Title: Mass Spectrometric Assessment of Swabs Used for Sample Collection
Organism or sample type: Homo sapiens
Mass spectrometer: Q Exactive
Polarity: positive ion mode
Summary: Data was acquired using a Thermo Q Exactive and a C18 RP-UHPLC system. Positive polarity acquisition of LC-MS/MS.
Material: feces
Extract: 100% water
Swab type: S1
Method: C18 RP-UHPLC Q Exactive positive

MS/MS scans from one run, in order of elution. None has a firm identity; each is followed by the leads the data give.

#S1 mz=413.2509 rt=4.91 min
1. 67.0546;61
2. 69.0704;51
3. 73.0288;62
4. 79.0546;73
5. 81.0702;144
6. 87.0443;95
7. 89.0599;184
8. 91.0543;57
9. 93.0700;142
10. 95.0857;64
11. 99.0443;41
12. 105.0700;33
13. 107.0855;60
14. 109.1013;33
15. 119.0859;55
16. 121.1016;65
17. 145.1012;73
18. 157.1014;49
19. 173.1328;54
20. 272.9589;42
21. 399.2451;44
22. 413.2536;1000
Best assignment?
Low-mass fragments fit 173.1328 C13H17+, 157.1014 C12H13+, 145.1012 C11H13+, 121.1016 C9H13+, 119.0859 C9H11+, 109.1013 C8H13+, 107.0855 C8H11+, 105.0700 C8H9+, 99.0443 C5H7O2+, 95.0857 C7H11+, 93.0700 C7H9+, 91.0543 C7H7+, 89.0599 C4H9O2+, 87.0443 C4H7O2+, 81.0702 C6H9+, 79.0546 C6H7+, 73.0288 C3H5O2+, 69.0704 C5H9+, 67.0546 C5H7+. Often a marker: 91.0543 (benzyl or tropylium), 89.0599 (polyethylene glycol unit); isomers are possible. Formula candidates: C20H38NaO7+ (92% of fragment height); C26H37O2S+ (92% of fragment height). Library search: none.

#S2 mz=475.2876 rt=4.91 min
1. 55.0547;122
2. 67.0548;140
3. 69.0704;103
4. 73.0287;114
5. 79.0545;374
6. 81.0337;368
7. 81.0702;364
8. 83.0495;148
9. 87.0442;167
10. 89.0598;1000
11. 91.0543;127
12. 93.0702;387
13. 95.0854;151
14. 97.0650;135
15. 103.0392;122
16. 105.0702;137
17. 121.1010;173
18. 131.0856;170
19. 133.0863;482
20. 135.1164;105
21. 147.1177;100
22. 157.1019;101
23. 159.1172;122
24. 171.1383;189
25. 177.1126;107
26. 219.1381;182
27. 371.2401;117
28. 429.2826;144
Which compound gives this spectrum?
Mass differences fit CH2O2 to 429.2826. Low-mass fragments fit 171.1383 C10H19O2+, 159.1172 C12H15+, 157.1019 C12H13+, 135.1164 C10H15+, 131.0856 C10H11+, 121.1010 C9H13+, 105.0702 C8H9+, 103.0392 C4H7O3+, 97.0650 C6H9O+, 95.0854 C7H11+, 93.0702 C7H9+, 91.0543 C7H7+, 89.0598 C4H9O2+, 87.0442 C4H7O2+, 83.0495 C5H7O+, 81.0702 C6H9+, 81.0337 C5H5O+, 79.0545 C6H7+, 73.0287 C3H5O2+, 69.0704 C5H9+, 67.0548 C5H7+, 55.0547 C4H7+. Often a marker: 89.0598 (polyethylene glycol unit); isomers are possible. Formula: undetermined. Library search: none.

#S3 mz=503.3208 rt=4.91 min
1. 55.0547;37
2. 67.0547;100 (C5H7+)
3. 71.0494;44 (C4H7O+)
4. 73.0287;55 (C3H5O2+)
5. 79.0546;122 (C6H7+)
6. 81.0338;123 (C5H5O+)
7. 81.0701;98 (C6H9+)
8. 83.0494;51 (C5H7O+)
9. 87.0439;155 (C4H7O2+)
10. 89.0599;1000
11. 91.0544;84 (C7H7+)
12. 93.0702;46 (C7H9+)
13. 95.0493;148 (C6H7O+)
14. 95.0856;110 (C7H11+)
15. 105.0701;46 (C8H9+)
16. 107.0494;31
17. 107.0857;55 (C8H11+)
18. 119.0856;31
19. 121.1014;35
20. 131.0706;36
21. 133.0653;38
22. 133.0862;451
23. 143.0855;34
24. 145.1012;37
25. 157.1021;35
26. 177.1120;43
27. 185.1328;33
28. 503.3242;664 (precursor)
Annotation?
Tentative composition C27H43N4O5+. The call may need more than this one scan. Estimated probability 0.56.

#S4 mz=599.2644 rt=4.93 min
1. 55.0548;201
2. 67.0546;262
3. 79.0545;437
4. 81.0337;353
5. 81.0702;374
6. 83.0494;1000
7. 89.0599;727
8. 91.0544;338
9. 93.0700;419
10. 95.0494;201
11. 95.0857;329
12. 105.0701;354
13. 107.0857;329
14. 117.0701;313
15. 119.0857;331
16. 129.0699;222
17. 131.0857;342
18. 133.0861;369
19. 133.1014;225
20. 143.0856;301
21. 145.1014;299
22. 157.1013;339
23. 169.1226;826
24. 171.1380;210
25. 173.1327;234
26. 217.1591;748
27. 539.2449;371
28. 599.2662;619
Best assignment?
Mass differences fit C2H4O2 to 539.2449. Formula candidates: C36H39O8+ (100% of fragment height); C24H43N2O15+ (100% of fragment height). Top candidate: [M+H]+ of C36H38O8. Assuming C36H39O8+: fragment formulas: 539.2449 C34H35O6+, 217.1591 C15H21O+, 173.1327 C13H17+, 171.1380 C10H19O2+, 169.1226 C10H17O2+, 157.1013 C12H13+, 145.1014 C11H13+, 143.0856 C11H11+, 131.0857 C10H11+, 129.0699 C10H9+, 119.0857 C9H11+, 117.0701 C9H9+, 107.0857 C8H11+, 105.0701 C8H9+, 95.0857 C7H11+, 95.0494 C6H7O+, 93.0700 C7H9+, 91.0544 C7H7+, 83.0494 C5H7O+, 81.0702 C6H9+, 81.0337 C5H5O+, 79.0545 C6H7+, 67.0546 C5H7+, 55.0548 C4H7+. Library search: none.

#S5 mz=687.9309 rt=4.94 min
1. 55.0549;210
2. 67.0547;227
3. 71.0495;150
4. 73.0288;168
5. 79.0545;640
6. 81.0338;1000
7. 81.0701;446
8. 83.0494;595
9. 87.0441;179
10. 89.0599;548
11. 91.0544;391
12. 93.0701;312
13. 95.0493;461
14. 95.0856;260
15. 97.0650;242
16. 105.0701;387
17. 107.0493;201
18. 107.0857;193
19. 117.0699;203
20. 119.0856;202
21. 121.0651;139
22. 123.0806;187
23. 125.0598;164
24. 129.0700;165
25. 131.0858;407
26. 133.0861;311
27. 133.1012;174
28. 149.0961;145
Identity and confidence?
Low-mass fragments fit 149.0961 C10H13O+, 131.0858 C10H11+, 129.0700 C10H9+, 125.0598 C7H9O2+, 123.0806 C8H11O+, 121.0651 C8H9O+, 119.0856 C9H11+, 117.0699 C9H9+, 107.0857 C8H11+, 107.0493 C7H7O+, 105.0701 C8H9+, 97.0650 C6H9O+, 95.0856 C7H11+, 95.0493 C6H7O+, 93.0701 C7H9+, 91.0544 C7H7+, 89.0599 C4H9O2+, 87.0441 C4H7O2+, 83.0494 C5H7O+, 81.0701 C6H9+, 81.0338 C5H5O+, 79.0545 C6H7+, 73.0288 C3H5O2+, 71.0495 C4H7O+, 67.0547 C5H7+, 55.0549 C4H7+. Often a marker: 91.0544 (benzyl or tropylium), 89.0599 (polyethylene glycol unit); isomers are possible. Formula: undetermined. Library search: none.

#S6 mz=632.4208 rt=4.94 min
1. 55.0548;33
2. 67.0547;35
3. 73.0288;48 (C3H5O2+)
4. 79.0545;88 (C6H7+)
5. 81.0337;108 (C5H5O+)
6. 81.0701;63 (C6H9+)
7. 83.0494;79 (C5H7O+)
8. 87.0443;59 (C4H7O2+)
9. 89.0599;330 (C4H9O2+)
10. 91.0543;55 (C7H7+)
11. 93.0699;45 (C7H9+)
12. 95.0493;53 (C6H7O+)
13. 95.0855;38
14. 97.0648;30
15. 105.0701;55 (C8H9+)
16. 107.0495;32
17. 107.0855;27
18. 117.0700;32
19. 119.0857;29
20. 131.0856;45 (C10H11+)
21. 133.0861;156
22. 157.1226;1000 (C9H17O2+)
23. 158.1261;42
24. 177.1124;46
25. 225.1853;41 (C14H25O2+)
26. 226.1884;36
27. 243.1590;57 (C13H23O4+)
28. 244.1624;35
Best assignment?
Tentatively CCCCCCC(=O)OCCOCCOCCOCCOCCOCCOCCOCCOCCOCCOCCO or a related isomer (C29H58O13, [M+NH4]+). Estimated probability 0.51.
Possible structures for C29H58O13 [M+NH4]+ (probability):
CCCCCCC(=O)OCCOCCOCCOCCOCCOCCOCCOCCOCCOCCOCCO, p=36%
other, p=64%

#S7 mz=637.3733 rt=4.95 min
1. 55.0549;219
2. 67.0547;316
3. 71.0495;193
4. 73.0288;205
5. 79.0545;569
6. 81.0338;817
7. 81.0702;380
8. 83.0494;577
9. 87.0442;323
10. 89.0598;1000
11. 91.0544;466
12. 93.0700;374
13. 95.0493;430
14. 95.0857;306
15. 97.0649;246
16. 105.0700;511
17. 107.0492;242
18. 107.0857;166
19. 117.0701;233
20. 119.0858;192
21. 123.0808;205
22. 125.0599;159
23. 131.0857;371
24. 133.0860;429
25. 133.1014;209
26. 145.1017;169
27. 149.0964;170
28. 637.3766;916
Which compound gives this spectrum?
Formula candidates: C38H53O8+ (100% of fragment height). Top candidate: [M+H]+ of C38H52O8. Assuming C38H53O8+: peaks explained: 149.0964 C10H13O+, 145.1017 C11H13+, 131.0857 C10H11+, 125.0599 C7H9O2+, 123.0808 C8H11O+, 119.0858 C9H11+, 117.0701 C9H9+, 107.0857 C8H11+, 107.0492 C7H7O+, 105.0700 C8H9+, 97.0649 C6H9O+, 95.0857 C7H11+, 95.0493 C6H7O+, 93.0700 C7H9+, 91.0544 C7H7+, 87.0442 C4H7O2+, 83.0494 C5H7O+, 81.0702 C6H9+, 81.0338 C5H5O+, 79.0545 C6H7+, 73.0288 C3H5O2+, 71.0495 C4H7O+, 67.0547 C5H7+, 55.0549 C4H7+. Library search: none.

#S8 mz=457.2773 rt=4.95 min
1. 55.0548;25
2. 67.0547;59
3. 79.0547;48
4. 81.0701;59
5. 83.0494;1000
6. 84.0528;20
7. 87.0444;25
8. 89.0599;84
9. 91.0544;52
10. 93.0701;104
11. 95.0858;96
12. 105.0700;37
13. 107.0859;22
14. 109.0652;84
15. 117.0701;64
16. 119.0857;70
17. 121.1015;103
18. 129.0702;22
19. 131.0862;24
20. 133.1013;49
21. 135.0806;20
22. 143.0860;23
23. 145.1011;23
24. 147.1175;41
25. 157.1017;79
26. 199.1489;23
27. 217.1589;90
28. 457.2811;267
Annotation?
Low-mass fragments fit 157.1017 C12H13+, 121.1015 C9H13+, 119.0857 C9H11+, 117.0701 C9H9+, 109.0652 C7H9O+, 95.0858 C7H11+, 93.0701 C7H9+, 91.0544 C7H7+, 89.0599 C4H9O2+, 83.0494 C5H7O+, 81.0701 C6H9+, 67.0547 C5H7+. Formula candidates: C22H42NaO8+ (100% of fragment height). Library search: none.

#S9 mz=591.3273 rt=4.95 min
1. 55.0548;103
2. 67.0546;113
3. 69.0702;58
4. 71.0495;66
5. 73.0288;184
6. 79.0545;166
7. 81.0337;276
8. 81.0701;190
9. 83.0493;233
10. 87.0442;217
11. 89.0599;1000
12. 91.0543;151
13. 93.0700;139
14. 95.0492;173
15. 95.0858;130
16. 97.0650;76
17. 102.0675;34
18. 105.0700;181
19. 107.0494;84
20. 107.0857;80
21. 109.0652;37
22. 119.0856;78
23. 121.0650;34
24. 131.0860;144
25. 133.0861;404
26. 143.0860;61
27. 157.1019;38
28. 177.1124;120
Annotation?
Low-mass fragments fit 143.0860 C11H11+, 131.0860 C10H11+, 119.0856 C9H11+, 107.0857 C8H11+, 107.0494 C7H7O+, 105.0700 C8H9+, 97.0650 C6H9O+, 95.0858 C7H11+, 95.0492 C6H7O+, 93.0700 C7H9+, 91.0543 C7H7+, 89.0599 C4H9O2+, 87.0442 C4H7O2+, 83.0493 C5H7O+, 81.0701 C6H9+, 81.0337 C5H5O+, 79.0545 C6H7+, 73.0288 C3H5O2+, 71.0495 C4H7O+, 69.0702 C5H9+, 67.0546 C5H7+, 55.0548 C4H7+. Often a marker: 91.0543 (benzyl or tropylium), 89.0599 (polyethylene glycol unit); isomers are possible. Formula: undetermined. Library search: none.

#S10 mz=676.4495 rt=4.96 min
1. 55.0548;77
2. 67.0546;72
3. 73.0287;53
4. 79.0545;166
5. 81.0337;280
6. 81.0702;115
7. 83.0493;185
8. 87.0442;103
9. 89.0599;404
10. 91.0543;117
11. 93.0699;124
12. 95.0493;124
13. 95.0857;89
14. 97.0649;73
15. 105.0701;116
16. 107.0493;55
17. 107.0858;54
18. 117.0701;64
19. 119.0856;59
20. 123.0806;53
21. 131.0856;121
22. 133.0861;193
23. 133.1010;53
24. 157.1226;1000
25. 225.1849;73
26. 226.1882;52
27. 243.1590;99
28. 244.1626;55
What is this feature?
Low-mass fragments fit 157.1226 C9H17O2+, 131.0856 C10H11+, 123.0806 C8H11O+, 119.0856 C9H11+, 117.0701 C9H9+, 107.0858 C8H11+, 107.0493 C7H7O+, 105.0701 C8H9+, 97.0649 C6H9O+, 95.0857 C7H11+, 95.0493 C6H7O+, 93.0699 C7H9+, 91.0543 C7H7+, 89.0599 C4H9O2+, 87.0442 C4H7O2+, 83.0493 C5H7O+, 81.0702 C6H9+, 81.0337 C5H5O+, 79.0545 C6H7+, 73.0287 C3H5O2+, 67.0546 C5H7+, 55.0548 C4H7+. Often a marker: 89.0599 (polyethylene glycol unit); isomers are possible. Formula: undetermined. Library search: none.

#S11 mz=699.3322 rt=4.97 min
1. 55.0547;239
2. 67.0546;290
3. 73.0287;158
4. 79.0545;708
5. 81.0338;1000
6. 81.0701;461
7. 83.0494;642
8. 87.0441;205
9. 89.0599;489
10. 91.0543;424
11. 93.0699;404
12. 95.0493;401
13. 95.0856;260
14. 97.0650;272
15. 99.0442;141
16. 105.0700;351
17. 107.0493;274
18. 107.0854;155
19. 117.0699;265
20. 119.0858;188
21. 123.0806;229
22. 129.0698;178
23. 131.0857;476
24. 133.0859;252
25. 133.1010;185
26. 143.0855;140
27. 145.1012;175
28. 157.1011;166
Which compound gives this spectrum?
Low-mass fragments fit 157.1011 C12H13+, 145.1012 C11H13+, 143.0855 C11H11+, 131.0857 C10H11+, 129.0698 C10H9+, 123.0806 C8H11O+, 119.0858 C9H11+, 117.0699 C9H9+, 107.0854 C8H11+, 107.0493 C7H7O+, 105.0700 C8H9+, 99.0442 C5H7O2+, 97.0650 C6H9O+, 95.0856 C7H11+, 95.0493 C6H7O+, 93.0699 C7H9+, 91.0543 C7H7+, 89.0599 C4H9O2+, 87.0441 C4H7O2+, 83.0494 C5H7O+, 81.0701 C6H9+, 81.0338 C5H5O+, 79.0545 C6H7+, 73.0287 C3H5O2+, 67.0546 C5H7+, 55.0547 C4H7+. Often a marker: 91.0543 (benzyl or tropylium), 89.0599 (polyethylene glycol unit); isomers are possible. Formula: undetermined. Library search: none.

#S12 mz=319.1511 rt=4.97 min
1. 71.0494;29 (C4H7O+)
2. 79.0545;44 (C6H7+)
3. 81.0700;43 (C6H9+)
4. 89.0600;33 (C4H9O2+)
5. 91.0545;87 (C7H7+)
6. 93.0699;119 (C7H9+)
7. 95.0493;53 (C6H7O+)
8. 95.0860;25
9. 105.0703;35 (C8H9+)
10. 107.0853;38 (C8H11+)
11. 117.0698;36 (C9H9+)
12. 119.0858;34 (C9H11+)
13. 128.9730;26
14. 131.0859;35 (C10H11+)
15. 133.1011;42
16. 135.1175;38 (C10H15+)
17. 145.1020;28 (C11H13+)
18. 159.1176;88 (C12H15+)
19. 172.9425;50
20. 177.1279;190 (C12H17O+)
21. 190.9534;28
22. 194.1176;90
23. 199.1098;114 (C12H16NaO+)
24. 237.1487;42 (C14H21O3+ loss of C2H3NaO2)
25. 246.2253;28
26. 259.1307;659 (C14H20NaO3+ loss of C2H4O2)
27. 309.3620;29
28. 319.1520;1000 (precursor)
What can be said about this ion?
Tentative composition C16H24NaO5+. Estimated probability 0.89.

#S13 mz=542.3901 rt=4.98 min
1. 59.0496;122 (C3H7O+)
2. 67.0547;75 (C5H7+)
3. 71.0494;60 (C4H7O+)
4. 73.0288;134 (C3H5O2+)
5. 79.0545;118 (C6H7+)
6. 81.0338;108 (C5H5O+)
7. 81.0701;197 (C6H9+)
8. 83.0494;110 (C5H7O+)
9. 87.0442;123 (C4H7O2+)
10. 89.0598;453 (C4H9O2+)
11. 91.0542;81 (C7H7+)
12. 93.0700;115 (C7H9+)
13. 95.0492;69 (C6H7O+)
14. 95.0858;140 (C7H11+)
15. 97.0652;71 (C6H9O+)
16. 105.0699;74 (C8H9+)
17. 107.0856;91 (C8H11+)
18. 121.1013;60 (C9H13+)
19. 131.0855;72 (C10H11+)
20. 133.0860;214
21. 143.1070;60 (C8H15O2+)
22. 155.1432;93 (C10H19O+)
23. 171.1381;77 (C10H19O2+)
24. 225.1852;1000 (C14H25O2+)
25. 241.1798;342 (C14H25O3+)
26. 242.1833;405
27. 243.1930;91
28. 447.3485;57
Which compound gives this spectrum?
Likely formula C26H52O10 ([M+NH4]+, ion C26H56NO10+). Estimated probability 0.82.

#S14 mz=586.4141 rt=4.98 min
1. 55.0548;55 (C4H7+)
2. 67.0547;66 (C5H7+)
3. 73.0287;72 (C3H5O2+)
4. 79.0545;98 (C6H7+)
5. 81.0336;110 (C5H5O+)
6. 81.0701;115 (C6H9+)
7. 83.0494;125 (C5H7O+)
8. 87.0443;74 (C4H7O2+)
9. 89.0599;362 (C4H9O2+)
10. 91.0543;58 (C7H7+)
11. 93.0699;63 (C7H9+)
12. 95.0491;54 (C6H7O+)
13. 95.0856;81 (C7H11+)
14. 99.0442;69 (C5H7O2+)
15. 105.0699;61 (C8H9+)
16. 117.0700;43 (C9H9+)
17. 121.1012;44 (C9H13+)
18. 129.0701;45 (C10H9+)
19. 131.0855;50 (C10H11+)
20. 133.0861;193
21. 155.1432;92 (C10H19O+)
22. 171.1379;57 (C10H19O2+)
23. 216.1236;42 (C10H18NO4+)
24. 225.1853;1000 (C14H25O2+)
25. 226.1895;65
26. 241.1805;54 (C14H25O3+)
27. 242.1842;42
28. 243.1956;86 (C14H27O3+)
Best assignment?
Likely formula C28H56O11 ([M+NH4]+, ion C28H60NO11+). This scan alone may not settle the call. Estimated probability 0.74.

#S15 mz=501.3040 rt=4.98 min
1. 67.0545;160 (C5H7+)
2. 71.0496;69 (C4H7O+)
3. 73.0287;188 (C3H5O2+)
4. 79.0544;219 (C6H7+)
5. 81.0338;183 (C5H5O+)
6. 81.0701;248 (C6H9+)
7. 83.0492;85 (C5H7O+)
8. 87.0442;245 (C4H7O2+)
9. 89.0599;755 (C4H9O2+)
10. 91.0542;69 (C7H7+)
11. 93.0701;155 (C7H9+)
12. 95.0494;179 (C6H7O+)
13. 95.0856;173 (C7H11+)
14. 97.0648;64 (C6H9O+)
15. 99.0441;63 (C5H7O2+)
16. 105.0699;73 (C8H9+)
17. 107.0852;62 (C8H11+)
18. 119.0860;77 (C9H11+)
19. 121.1012;68 (C9H13+)
20. 131.0855;197 (C10H11+)
21. 133.0862;271
22. 133.1013;85
23. 143.0857;64 (C11H11+)
24. 171.1380;152 (C10H19O2+)
25. 183.1171;101 (C14H15+)
26. 201.1277;163 (C14H17O+)
27. 232.1175;95
28. 501.3063;1000 (precursor)
Best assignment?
Tentative composition C24H46NaO9+. This ion alone may not settle the call. Estimated probability 0.63.

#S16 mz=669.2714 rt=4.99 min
1. 55.0548;228 (C4H7+)
2. 67.0547;397 (C5H7+)
3. 79.0545;753 (C6H7+)
4. 81.0338;1000 (C5H5O+)
5. 81.0701;539 (C6H9+)
6. 83.0494;757 (C5H7O+)
7. 87.0441;258 (C4H7O2+)
8. 89.0598;675 (C4H9O2+)
9. 91.0543;589 (C7H7+)
10. 93.0700;420 (C7H9+)
11. 95.0493;686 (C6H7O+)
12. 95.0856;308 (C7H11+)
13. 97.0649;281 (C6H9O+)
14. 105.0702;521 (C8H9+)
15. 107.0491;344 (C7H7O+)
16. 107.0858;203 (C8H11+)
17. 117.0698;266 (C9H9+)
18. 119.0859;243 (C9H11+)
19. 123.0805;207 (C8H11O+)
20. 129.0699;262 (C10H9+)
21. 131.0859;439 (C10H11+)
22. 133.0861;315
23. 141.0702;257 (C11H9+)
24. 143.0858;214 (C11H11+)
25. 145.1017;237 (C11H13+)
26. 157.1012;225 (C12H13+)
27. 169.1014;568 (C13H13+)
28. 227.1435;315 (C16H19O+)
Which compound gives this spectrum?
Tentative composition C30H46NaO15+. This ion alone may not settle the call. Estimated probability 0.78.

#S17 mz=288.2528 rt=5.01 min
1. 56.0501;32 (C3H6N+)
2. 57.0704;60 (C4H9+)
3. 71.0859;35 (C5H11+)
4. 73.0287;9
5. 74.0604;163 (C3H8NO+)
6. 85.1014;15
7. 88.0758;443 (C4H10NO+)
8. 102.0551;41 (C4H8NO2+)
9. 116.0709;15
10. 120.0657;75 (C4H10NO3+)
11. 242.2481;396 (C15H32NO+ loss of CH2O2)
12. 243.2512;20
13. 270.2428;54 (C16H32NO2+ loss of H2O)
14. 288.2534;1000 (precursor)
Which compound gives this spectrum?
Likely formula C16H33NO3 ([M+H]+, ion C16H34NO3+). Likely class: Carboxylic acids and derivatives. Estimated probability 0.96.
Possible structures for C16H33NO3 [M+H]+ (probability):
2-[dodecyl(2-hydroxyethyl)amino]acetic acid, CCCCCCCCCCCCN(CCO)CC(=O)O, p=25%
other, p=75%

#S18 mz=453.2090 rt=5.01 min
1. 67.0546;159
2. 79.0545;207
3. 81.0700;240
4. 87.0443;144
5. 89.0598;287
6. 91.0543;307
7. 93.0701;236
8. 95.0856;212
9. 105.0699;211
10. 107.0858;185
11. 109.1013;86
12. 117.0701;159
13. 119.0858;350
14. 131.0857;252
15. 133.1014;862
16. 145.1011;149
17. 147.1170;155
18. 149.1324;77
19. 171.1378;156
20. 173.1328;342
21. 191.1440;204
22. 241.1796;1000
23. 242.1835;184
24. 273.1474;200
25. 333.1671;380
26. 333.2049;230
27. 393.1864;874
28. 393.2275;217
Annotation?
Low-mass fragments fit 173.1328 C13H17+, 171.1378 C10H19O2+, 149.1324 C11H17+, 147.1170 C11H15+, 145.1011 C11H13+, 131.0857 C10H11+, 119.0858 C9H11+, 117.0701 C9H9+, 109.1013 C8H13+, 107.0858 C8H11+, 105.0699 C8H9+, 95.0856 C7H11+, 93.0701 C7H9+, 91.0543 C7H7+, 89.0598 C4H9O2+, 87.0443 C4H7O2+, 81.0700 C6H9+, 79.0545 C6H7+, 67.0546 C5H7+. Often a marker: 91.0543 (benzyl or tropylium), 89.0598 (polyethylene glycol unit); isomers are possible. Formula: undetermined. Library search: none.

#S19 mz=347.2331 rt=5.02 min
1. 73.0285;24 (C3H5O2+)
2. 81.0702;32 (C6H9+)
3. 83.0857;28 (C6H11+)
4. 87.0442;23 (C4H7O2+)
5. 89.0596;104
6. 91.0544;24 (C7H7+)
7. 95.0858;32 (C7H11+)
8. 105.0698;37 (C8H9+)
9. 107.0855;27 (C8H11+)
10. 130.0646;40 (C9H8N+)
11. 133.0858;31
12. 136.0621;24
13. 143.0848;30 (C11H11+)
14. 145.1017;26 (C11H13+)
15. 149.0710;134 (C8H9N2O+)
16. 169.1007;42 (C13H13+)
17. 174.0723;45
18. 175.0862;71 (C10H11N2O+)
19. 180.1018;120 (C10H14NO2+)
20. 192.0653;126 (C10H10NO3+)
21. 196.0857;22
22. 218.0813;156 (C12H12NO3+)
23. 221.0919;158 (C11H13N2O3+)
24. 241.1794;86 (C14H25O3+)
25. 270.1846;34 (C18H24NO+ loss of C2H7NO2)
26. 287.2112;96 (C18H27N2O+ loss of C2H4O2)
27. 330.2073;82 (C20H28NO3+ loss of NH3)
28. 347.2329;1000 (precursor)
What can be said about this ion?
Likely formula C20H30N2O3 ([M+H]+, ion C20H31N2O3+). Estimated probability 0.73.
